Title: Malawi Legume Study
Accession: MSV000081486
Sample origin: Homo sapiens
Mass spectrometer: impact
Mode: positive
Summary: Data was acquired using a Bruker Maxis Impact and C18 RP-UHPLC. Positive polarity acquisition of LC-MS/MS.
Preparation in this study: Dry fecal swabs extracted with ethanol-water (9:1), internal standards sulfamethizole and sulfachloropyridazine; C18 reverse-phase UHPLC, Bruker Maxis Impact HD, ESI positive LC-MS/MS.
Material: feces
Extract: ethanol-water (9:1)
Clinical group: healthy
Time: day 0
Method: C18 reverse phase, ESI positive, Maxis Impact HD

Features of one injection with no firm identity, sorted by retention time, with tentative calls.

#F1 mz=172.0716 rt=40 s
[84.957; 99 / 95.050; 58 / 102.972; 78 / 108.090; 67 / 112.986; 65 / 128.046; 767 C4H6N3O2+ / 130.060; 95 C4H8N3O2+ / 139.038; 88 / 150.015; 65 / 172.071; 1000 C6H10N3O3+ precursor]
Interpretation: [M+H]+ of C6H9N3O3; best candidate, uncertain: Metronidazole, Cc1ncc([N+](=O)[O-])n1CCO. Class: Azoles. Confidence 0.64.
Structure candidates for C6H9N3O3 [M+H]+, most likely first: Metronidazole, Cc1ncc([N+](=O)[O-])n1CCO (0.64); 2-(2-methyl-4-nitroimidazol-1-yl)ethanol, Cc1nc([N+](=O)[O-])cn1CCO (0.04); none of these (0.32)

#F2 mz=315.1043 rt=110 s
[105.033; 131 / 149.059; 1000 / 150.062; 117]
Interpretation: No confident formula. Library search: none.

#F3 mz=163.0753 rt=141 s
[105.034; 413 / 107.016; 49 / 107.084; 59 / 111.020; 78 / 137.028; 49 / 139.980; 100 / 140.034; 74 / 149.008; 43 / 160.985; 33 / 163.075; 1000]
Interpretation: Composition C10H11O2+; not identified further.

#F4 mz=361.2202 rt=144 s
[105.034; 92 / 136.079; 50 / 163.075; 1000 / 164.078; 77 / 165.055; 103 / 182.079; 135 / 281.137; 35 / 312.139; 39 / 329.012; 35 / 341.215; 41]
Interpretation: No confident formula. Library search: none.

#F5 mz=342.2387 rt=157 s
[77.040; 53 C6H5+ / 105.033; 340 C7H5O+ / 106.042; 44 / 163.075; 1000 C10H11O2+ / 164.080; 204 / 229.151; 330 / 283.024; 47 / 285.069; 52 / 340.114; 91 / 342.240; 237 C17H32N3O4+ precursor]
Interpretation: Tentative composition C17H32N3O4+. A better scan would help confirm this. Confidence 0.70.

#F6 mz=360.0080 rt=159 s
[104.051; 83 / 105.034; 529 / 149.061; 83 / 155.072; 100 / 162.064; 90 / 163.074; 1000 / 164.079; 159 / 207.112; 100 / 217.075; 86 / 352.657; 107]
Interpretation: By mass alone: 104.051 C7H6N+. No confident formula. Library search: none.

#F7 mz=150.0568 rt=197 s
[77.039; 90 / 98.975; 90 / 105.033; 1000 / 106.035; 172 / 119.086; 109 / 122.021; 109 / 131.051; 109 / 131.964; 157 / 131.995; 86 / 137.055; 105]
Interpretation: By mass alone: 77.039 C6H5+. No confident formula. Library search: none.

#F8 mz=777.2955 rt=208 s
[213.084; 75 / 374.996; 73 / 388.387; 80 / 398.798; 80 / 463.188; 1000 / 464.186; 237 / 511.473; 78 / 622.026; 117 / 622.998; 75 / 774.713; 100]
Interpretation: Tentative composition C36H50NaO17+.

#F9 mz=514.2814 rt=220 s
[89.059; 186 / 126.021; 296 C2H8NO3S+ / 144.077; 188 / 183.122; 132 / 335.235; 391 C24H31O+ / 460.250; 351 C26H38NO4S+ / 478.260; 1000 C26H40NO5S+ / 479.268; 134 / 496.280; 188 / 514.281; 400 C26H44NO7S+ precursor]
Interpretation: Tentative composition C26H44NO7S+. Class: Steroids and steroid derivatives. Confidence 0.59.
Structure candidates for C26H43NO7S [M+H]+, most likely first: 7-oxo-taurodeoxycholate, CC(CCC(=O)NCCS(=O)(=O)O)C1CCC2C3C(=O)CC4CC(O)CCC4(C)C3CC(O)C12C (0.40); none of these (0.60)

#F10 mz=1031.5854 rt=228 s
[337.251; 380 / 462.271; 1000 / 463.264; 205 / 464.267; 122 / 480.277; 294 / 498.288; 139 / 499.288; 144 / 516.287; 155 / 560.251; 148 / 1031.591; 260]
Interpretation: Tentative composition C52H91N2O14S2+. Confidence 0.52.

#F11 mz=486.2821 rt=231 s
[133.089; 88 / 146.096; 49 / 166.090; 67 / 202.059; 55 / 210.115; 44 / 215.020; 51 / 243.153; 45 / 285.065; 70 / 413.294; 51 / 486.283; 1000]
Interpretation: Composition C26H41NNaO6+; not identified further. Another ion of the same compound would help confirm this.

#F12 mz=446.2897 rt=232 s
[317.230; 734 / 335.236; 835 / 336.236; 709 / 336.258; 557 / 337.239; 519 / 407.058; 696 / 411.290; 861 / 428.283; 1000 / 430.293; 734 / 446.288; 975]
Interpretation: Tentative composition C26H40NO5+.

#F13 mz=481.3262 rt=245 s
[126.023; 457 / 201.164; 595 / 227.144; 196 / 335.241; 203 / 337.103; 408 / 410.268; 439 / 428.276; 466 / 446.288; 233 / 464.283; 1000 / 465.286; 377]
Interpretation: Tentative composition C26H45N2O6+. Another ion of the same compound would help confirm this. Much of the strong signal is not assigned to this ion.

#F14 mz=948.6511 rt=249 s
[337.253; 203 C24H33O+ / 412.284; 691 C26H38NO3+ / 413.286; 187 / 430.295; 416 / 448.306; 197 C26H42NO5+ / 466.315; 430 / 488.298; 1000 / 489.301; 175 / 504.263; 174 / 931.624; 266 C52H87N2O12+]
Interpretation: Tentatively glycocholic acid, CC(CCC(=O)NCC(=O)O)C1CCC2C3C(O)CC4CC(O)CCC4(C)C3CC(O)C12C or a related isomer (C26H43NO6, [2M+NH4]+). Another ion of the same compound would help confirm this. Confidence 0.56.

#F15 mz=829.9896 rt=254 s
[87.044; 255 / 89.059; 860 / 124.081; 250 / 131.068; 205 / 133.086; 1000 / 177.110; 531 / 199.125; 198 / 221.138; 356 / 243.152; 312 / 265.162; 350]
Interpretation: By mass alone: 89.059 C4H9O2+, 87.044 C4H7O2+. No confident formula. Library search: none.

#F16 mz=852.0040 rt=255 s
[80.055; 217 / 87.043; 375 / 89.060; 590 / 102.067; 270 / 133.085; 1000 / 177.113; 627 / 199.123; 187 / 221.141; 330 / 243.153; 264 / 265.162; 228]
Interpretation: By mass alone: 89.060 C4H9O2+. No confident formula. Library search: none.

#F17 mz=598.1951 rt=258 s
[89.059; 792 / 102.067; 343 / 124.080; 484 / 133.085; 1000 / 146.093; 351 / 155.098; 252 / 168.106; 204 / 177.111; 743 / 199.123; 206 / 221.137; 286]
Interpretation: By mass alone: 89.059 C4H9O2+. No confident formula. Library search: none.

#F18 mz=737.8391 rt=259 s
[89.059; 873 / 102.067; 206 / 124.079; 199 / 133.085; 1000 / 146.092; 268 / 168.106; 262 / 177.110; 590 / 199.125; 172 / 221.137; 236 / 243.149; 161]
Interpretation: By mass alone: 89.059 C4H9O2+. No confident formula. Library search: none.

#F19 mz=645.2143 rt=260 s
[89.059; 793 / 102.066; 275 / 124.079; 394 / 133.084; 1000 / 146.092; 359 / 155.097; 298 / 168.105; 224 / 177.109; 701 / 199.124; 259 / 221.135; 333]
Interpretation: By mass alone: 89.059 C4H9O2+. No confident formula. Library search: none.

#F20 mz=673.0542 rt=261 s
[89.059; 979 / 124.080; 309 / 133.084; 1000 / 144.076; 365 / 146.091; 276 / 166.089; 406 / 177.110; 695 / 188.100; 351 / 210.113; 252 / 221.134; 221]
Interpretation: By mass alone: 146.091 C5H12N3O2+, 144.076 C5H10N3O2+, 89.059 C4H9O2+. No confident formula. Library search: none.

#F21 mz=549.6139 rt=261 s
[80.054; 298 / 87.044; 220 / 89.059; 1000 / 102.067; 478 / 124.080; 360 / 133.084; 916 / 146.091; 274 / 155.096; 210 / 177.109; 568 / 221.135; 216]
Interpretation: By mass alone: 146.091 C5H12N3O2+, 89.059 C4H9O2+, 87.044 C4H7O2+. No confident formula. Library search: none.

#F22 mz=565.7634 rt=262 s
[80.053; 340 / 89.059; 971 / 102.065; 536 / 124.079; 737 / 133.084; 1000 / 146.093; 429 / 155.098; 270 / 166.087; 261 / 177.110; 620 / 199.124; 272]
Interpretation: By mass alone: 102.065 C3H8N3O+, 89.059 C4H9O2+. No confident formula. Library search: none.

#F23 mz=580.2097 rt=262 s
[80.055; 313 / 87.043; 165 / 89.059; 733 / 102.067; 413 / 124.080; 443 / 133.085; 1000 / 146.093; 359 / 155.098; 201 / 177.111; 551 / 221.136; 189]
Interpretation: By mass alone: 89.059 C4H9O2+, 87.043 C4H7O2+. No confident formula. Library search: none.

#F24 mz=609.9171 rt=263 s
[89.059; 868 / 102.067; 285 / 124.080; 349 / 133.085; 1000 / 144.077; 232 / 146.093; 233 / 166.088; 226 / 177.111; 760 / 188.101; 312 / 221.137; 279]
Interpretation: By mass alone: 89.059 C4H9O2+. No confident formula. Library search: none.

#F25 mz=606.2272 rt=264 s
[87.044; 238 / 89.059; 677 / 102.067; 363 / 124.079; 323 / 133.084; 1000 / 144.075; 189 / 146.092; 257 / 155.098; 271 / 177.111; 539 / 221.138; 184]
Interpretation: Tentative composition C22H40NO18+. The call may need more than this one scan.

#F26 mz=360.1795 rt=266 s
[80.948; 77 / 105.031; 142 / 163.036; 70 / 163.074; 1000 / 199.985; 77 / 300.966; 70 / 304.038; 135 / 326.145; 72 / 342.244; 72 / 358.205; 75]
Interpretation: Tentative composition C20H26NO5+. Another ion of the same compound would help confirm this.

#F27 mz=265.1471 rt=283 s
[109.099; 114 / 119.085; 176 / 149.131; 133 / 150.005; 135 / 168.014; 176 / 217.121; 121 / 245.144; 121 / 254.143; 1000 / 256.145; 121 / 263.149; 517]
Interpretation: No confident formula. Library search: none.

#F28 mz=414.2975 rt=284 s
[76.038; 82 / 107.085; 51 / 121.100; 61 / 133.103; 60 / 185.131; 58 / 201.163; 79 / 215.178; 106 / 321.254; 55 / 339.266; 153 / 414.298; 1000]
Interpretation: Tentative composition C26H40NO3+. Possibly formed in the source.

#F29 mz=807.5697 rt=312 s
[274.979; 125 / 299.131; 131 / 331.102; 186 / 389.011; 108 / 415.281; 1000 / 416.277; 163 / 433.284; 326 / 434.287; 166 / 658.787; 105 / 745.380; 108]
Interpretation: Composition C48H80NaO8+; not identified further. A better scan would help confirm this. Confidence 0.97.

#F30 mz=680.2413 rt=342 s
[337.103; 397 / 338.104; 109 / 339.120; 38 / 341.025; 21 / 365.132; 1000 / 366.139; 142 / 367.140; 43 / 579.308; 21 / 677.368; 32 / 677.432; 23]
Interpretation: Tentative formulas, best first: C28H42NO18+, score 0.30. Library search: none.

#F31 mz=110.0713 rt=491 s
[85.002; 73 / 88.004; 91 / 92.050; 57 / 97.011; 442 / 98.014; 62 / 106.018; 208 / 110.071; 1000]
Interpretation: Ion C5H8N3+, likely [M+H]+ of C5H7N3; structure open.

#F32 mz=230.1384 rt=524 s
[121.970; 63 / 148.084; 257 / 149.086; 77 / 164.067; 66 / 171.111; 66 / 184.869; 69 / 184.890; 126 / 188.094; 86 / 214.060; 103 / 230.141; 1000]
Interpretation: Tentative composition C12H16N5+. The call may need more than this one scan.

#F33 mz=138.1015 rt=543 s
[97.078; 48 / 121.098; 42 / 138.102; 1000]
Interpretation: Tentative composition C7H12N3+. A better scan would help confirm this.

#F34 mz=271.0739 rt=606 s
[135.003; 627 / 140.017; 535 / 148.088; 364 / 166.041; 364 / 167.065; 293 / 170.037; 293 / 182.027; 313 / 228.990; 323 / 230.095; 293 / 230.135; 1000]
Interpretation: No confident formula. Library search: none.

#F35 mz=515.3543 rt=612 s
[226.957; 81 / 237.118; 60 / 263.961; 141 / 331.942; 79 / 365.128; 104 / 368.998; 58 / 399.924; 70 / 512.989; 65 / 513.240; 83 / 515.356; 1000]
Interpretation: No confident formula. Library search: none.

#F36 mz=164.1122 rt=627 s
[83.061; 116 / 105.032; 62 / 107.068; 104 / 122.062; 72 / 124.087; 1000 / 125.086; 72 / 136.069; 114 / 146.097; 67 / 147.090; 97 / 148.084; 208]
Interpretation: No confident formula. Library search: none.
